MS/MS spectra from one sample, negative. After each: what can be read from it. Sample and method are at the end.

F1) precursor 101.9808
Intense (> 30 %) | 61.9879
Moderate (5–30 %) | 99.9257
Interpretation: Likely inorganic or metal-containing ion. This scan alone may not settle the call. (p = 0.78).

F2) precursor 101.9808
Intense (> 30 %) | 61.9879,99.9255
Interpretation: Likely inorganic or metal-containing ion. This scan alone may not settle the call. (p = 0.78).

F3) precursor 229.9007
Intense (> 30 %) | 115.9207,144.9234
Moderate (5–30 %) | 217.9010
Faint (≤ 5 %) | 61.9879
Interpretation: Likely inorganic or metal-containing ion. (p = 0.80).

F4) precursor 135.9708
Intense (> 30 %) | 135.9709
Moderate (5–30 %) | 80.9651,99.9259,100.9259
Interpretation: Best ion formula, uncertain: C2H2NO4S-. This scan alone may not settle the call.

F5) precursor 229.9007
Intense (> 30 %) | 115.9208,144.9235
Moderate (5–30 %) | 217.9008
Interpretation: Likely inorganic or metal-containing ion. (p = 0.80).

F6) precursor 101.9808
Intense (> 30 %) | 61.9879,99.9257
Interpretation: Likely inorganic or metal-containing ion. This scan alone may not settle the call. (p = 0.78).

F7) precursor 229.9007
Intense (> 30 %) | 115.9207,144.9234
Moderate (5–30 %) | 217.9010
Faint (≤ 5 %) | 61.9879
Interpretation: Likely inorganic or metal-containing ion. (p = 0.80).

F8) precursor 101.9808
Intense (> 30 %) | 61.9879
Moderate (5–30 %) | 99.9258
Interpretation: Likely inorganic or metal-containing ion. This scan alone may not settle the call. (p = 0.78).
